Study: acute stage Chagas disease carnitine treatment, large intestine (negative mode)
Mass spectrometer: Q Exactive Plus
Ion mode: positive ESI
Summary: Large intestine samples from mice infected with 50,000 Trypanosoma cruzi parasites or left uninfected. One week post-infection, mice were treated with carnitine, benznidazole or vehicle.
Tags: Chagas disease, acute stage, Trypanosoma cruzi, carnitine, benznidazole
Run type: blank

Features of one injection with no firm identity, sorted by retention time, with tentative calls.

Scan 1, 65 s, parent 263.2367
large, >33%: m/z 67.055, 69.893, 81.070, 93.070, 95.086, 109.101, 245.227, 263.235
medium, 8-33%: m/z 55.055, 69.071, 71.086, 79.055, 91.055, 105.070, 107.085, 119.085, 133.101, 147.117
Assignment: Composition C18H31O+; not identified further. Likely class: Fatty Acyls.
Peaks:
  263.235: C18H31O+ (precursor)
  245.227: C18H29+ (loss of H2O)
  147.117: C11H15+
  133.101: C10H13+
  119.085: C9H11+
  109.101: C8H13+
  107.085: C8H11+
  105.070: C8H9+
  95.086: C7H11+
  93.070: C7H9+
  91.055: C7H7+
  81.070: C6H9+
  79.055: C6H7+
  71.086: C5H11+
  69.071: C5H9+
  67.055: C5H7+
  55.055: C4H7+

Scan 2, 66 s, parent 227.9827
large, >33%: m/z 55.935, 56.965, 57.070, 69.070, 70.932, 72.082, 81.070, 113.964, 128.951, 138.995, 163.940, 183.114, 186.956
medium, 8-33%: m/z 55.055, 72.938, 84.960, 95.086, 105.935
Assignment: Not annotated.

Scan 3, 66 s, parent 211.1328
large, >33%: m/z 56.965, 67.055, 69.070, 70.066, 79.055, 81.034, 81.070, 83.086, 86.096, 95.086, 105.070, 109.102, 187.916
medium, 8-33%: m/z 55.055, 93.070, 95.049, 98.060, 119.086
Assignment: By mass alone: 119.086 C9H11+, 109.102 C8H13+, 105.070 C8H9+, 95.086 C7H11+, 95.049 C6H7O+, 93.070 C7H9+, 86.096 C5H12N+, 83.086 C6H11+, 81.070 C6H9+, 81.034 C5H5O+, 69.070 C5H9+.

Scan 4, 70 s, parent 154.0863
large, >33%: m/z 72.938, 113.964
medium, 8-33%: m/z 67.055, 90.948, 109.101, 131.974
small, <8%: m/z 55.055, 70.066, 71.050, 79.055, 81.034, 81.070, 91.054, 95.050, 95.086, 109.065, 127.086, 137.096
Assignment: Ion formula probably C8H12NO2+. This spectrum alone may not be enough to confirm it. Much of the strong signal is not assigned to this ion.

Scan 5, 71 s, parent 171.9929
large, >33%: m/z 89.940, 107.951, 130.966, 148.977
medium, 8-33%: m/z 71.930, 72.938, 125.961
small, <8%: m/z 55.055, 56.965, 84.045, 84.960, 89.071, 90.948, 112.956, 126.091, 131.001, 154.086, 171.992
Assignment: Likely inorganic or metal-containing ion.

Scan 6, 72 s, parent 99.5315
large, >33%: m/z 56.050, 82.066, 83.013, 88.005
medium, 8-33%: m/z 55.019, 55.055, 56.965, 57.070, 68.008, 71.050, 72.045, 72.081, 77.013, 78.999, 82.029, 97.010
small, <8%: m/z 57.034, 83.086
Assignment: Not annotated.

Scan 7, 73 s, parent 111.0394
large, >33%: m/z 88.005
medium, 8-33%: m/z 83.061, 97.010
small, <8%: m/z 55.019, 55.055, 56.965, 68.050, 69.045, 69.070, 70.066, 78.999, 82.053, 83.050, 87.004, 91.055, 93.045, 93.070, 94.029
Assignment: No confident match or formula.

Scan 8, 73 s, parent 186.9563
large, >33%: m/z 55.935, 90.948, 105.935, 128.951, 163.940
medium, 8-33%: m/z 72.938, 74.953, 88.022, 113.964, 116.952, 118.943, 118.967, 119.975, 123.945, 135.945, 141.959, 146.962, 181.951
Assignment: Likely inorganic or metal-containing ion.

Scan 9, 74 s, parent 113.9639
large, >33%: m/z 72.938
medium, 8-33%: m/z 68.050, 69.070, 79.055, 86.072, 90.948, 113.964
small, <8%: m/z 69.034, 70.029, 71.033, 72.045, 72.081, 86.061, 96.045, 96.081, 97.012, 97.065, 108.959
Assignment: Likely iron adduct ion: FeC2H4NO+.

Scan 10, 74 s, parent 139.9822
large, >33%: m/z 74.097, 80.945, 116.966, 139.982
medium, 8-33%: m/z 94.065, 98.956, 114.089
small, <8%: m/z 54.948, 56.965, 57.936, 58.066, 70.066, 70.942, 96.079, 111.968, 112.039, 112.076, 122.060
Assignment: Likely inorganic or metal-containing ion.

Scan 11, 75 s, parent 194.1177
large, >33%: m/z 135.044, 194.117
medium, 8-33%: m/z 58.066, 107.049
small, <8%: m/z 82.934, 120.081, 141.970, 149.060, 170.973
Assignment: [M]+ of C11H16NO2; best candidate, uncertain: (4-carboxyphenyl)methyl-trimethylazanium, C[N+](C)(C)Cc1ccc(C(=O)O)cc1.
Structure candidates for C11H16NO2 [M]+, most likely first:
  (4-carboxyphenyl)methyl-trimethylazanium, C[N+](C)(C)Cc1ccc(C(=O)O)cc1 0.58
  (3-carboxyphenyl)methyl-trimethylazanium, C[N+](C)(C)Cc1cccc(C(=O)O)c1 0.06
  other 0.36
Peaks:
  194.117: C11H16NO2+ (precursor)
  135.044: C8H7O2+ (loss of C3H9N)
  107.049: C7H7O+ (loss of C4H9NO)
  58.066: C3H8N+

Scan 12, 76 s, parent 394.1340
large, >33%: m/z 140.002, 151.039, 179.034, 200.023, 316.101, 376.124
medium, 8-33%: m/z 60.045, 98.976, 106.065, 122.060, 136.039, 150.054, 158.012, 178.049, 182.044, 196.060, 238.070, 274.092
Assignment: Likely formula C15H23NO11 ([M+H]+, ion C15H24NO11+).
Structure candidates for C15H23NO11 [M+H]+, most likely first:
  CC(=O)NC1C(O)CC(O)(C(=O)O)OC1C(OC(C)=O)C(O)COC(C)=O 0.13
  CC(=O)NC1C(O)CC(O)(C(=O)O)OC1C(O)C(COC(C)=O)OC(C)=O 0.10
  CC(=O)NC(C(O)CC(=O)C(=O)O)C(O)C(OC(C)=O)C(O)COC(C)=O 0.04
  other 0.73
Peaks:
  376.124: C15H22NO10+ (loss of H2O)
  274.092: C11H16NO7+
  196.060: C9H10NO4+
  182.044: C8H8NO4+
  179.034: C9H7O4+
  178.049: C9H8NO3+
  151.039: C8H7O3+
  150.054: C8H8NO2+
  136.039: C7H6NO2+
  122.060: C7H8NO+
  106.065: C7H8N+
  60.045: C2H6NO+

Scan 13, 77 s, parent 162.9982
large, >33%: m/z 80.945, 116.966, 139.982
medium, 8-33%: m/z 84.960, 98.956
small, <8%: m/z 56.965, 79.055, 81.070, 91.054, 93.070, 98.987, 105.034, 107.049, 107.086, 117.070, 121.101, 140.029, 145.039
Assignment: No confident match or formula.

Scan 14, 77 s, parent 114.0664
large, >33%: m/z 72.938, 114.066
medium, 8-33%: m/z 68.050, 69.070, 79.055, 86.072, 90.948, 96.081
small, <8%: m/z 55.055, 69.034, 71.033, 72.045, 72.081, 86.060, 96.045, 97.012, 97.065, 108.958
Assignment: Ion formula probably C4H8N3O+.

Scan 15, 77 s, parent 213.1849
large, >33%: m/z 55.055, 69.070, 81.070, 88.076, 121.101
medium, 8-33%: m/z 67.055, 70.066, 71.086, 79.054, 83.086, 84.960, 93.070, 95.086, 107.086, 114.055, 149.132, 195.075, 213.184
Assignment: By mass alone: 95.086 C7H11+, 83.086 C6H11+, 81.070 C6H9+, 71.086 C5H11+, 69.070 C5H9+, 67.055 C5H7+.

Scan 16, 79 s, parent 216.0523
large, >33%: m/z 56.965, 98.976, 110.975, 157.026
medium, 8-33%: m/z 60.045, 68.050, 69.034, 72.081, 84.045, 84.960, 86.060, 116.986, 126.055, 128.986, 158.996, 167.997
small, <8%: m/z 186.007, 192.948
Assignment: By mass alone: 126.055 C6H8NO2+, 86.060 C4H8NO+, 84.045 C4H6NO+, 72.081 C4H10N+, 68.050 C4H6N+.

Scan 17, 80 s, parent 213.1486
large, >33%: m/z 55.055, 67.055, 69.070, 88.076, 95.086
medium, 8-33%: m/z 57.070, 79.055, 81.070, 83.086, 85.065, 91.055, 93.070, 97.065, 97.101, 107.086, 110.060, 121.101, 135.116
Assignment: Composition C12H21O3+; not identified further.
Peaks:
  135.116: C10H15+ (loss of C2H6O3)
  121.101: C9H13+ (loss of C3H8O3)
  107.086: C8H11+
  97.101: C7H13+
  97.065: C6H9O+
  95.086: C7H11+
  93.070: C7H9+
  91.055: C7H7+
  85.065: C5H9O+
  83.086: C6H11+
  81.070: C6H9+
  79.055: C6H7+
  69.070: C5H9+
  67.055: C5H7+
  57.070: C4H9+
  55.055: C4H7+

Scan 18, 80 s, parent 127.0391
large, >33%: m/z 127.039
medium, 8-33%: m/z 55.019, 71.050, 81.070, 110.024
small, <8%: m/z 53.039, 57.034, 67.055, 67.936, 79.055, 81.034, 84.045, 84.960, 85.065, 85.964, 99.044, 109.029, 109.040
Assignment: Losses from the precursor: H2O to 109.029, CO to 99.044, CH2O2 to 81.034, C2H2O3 to 53.039. By mass alone: 109.029 C6H5O2+, 99.044 C5H7O2+, 81.034 C5H5O+, 79.055 C6H7+.

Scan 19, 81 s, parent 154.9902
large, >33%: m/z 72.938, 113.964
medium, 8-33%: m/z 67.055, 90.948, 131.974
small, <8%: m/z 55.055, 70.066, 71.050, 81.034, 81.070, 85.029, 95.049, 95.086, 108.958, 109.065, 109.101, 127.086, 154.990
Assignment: Likely inorganic or metal-containing ion.

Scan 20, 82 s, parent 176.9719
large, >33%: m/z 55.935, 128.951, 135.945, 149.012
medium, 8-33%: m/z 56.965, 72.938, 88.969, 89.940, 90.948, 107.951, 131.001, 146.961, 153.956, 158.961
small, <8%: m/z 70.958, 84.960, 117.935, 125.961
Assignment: Likely inorganic or metal-containing ion.

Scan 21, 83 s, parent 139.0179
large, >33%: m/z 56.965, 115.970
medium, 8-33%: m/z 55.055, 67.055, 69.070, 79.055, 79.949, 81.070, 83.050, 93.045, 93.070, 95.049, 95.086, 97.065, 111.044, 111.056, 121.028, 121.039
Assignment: Unassigned.

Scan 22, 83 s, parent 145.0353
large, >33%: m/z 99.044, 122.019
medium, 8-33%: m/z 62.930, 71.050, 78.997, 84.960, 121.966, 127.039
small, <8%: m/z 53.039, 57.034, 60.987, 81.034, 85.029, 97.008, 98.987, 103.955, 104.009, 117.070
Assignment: By mass alone: 99.044 C5H7O2+.

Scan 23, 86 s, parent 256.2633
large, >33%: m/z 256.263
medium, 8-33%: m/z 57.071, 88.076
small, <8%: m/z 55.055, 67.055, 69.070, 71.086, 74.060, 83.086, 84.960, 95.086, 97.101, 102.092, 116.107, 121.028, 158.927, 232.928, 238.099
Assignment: Likely Palmitamide, CCCCCCCCCCCCCCCC(N)=O or a close isomer (C16H33NO, [M+H]+). Likely class: Fatty Acyls.
Structure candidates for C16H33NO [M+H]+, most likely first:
  Palmitamide, CCCCCCCCCCCCCCCC(N)=O 0.32
  other 0.68
Peaks:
  256.263: C16H34NO+ (precursor)
  116.107: C6H14NO+
  102.092: C5H12NO+
  97.101: C7H13+
  95.086: C7H11+
  88.076: C4H10NO+
  83.086: C6H11+
  74.060: C3H8NO+
  71.086: C5H11+
  69.070: C5H9+
  67.055: C5H7+
  57.071: C4H9+
  55.055: C4H7+

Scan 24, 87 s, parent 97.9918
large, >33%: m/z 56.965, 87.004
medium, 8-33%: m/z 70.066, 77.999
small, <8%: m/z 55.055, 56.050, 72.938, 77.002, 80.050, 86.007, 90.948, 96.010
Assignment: Likely magnesium adduct ion: MgC2H4NS+.

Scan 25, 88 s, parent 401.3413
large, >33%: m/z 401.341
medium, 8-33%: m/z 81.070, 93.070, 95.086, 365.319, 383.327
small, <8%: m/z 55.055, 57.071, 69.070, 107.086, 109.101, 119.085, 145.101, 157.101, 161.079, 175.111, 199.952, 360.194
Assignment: Tentatively 7-Oxocholesterol, CC(C)CCCC(C)C1CCC2C3C(=O)C=C4CC(O)CCC4(C)C3CCC12C or a related isomer (C27H44O2, [M+H]+). Likely class: Steroids and steroid derivatives.
Peaks:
  401.341: C27H45O2+ (precursor)
  365.319: C27H41+ (loss of 2 H2O)
  175.111: C12H15O+
  157.101: C12H13+
  145.101: C11H13+
  119.085: C9H11+
  109.101: C8H13+
  107.086: C8H11+
  95.086: C7H11+
  93.070: C7H9+
  81.070: C6H9+
  69.070: C5H9+
  57.071: C4H9+
  55.055: C4H7+
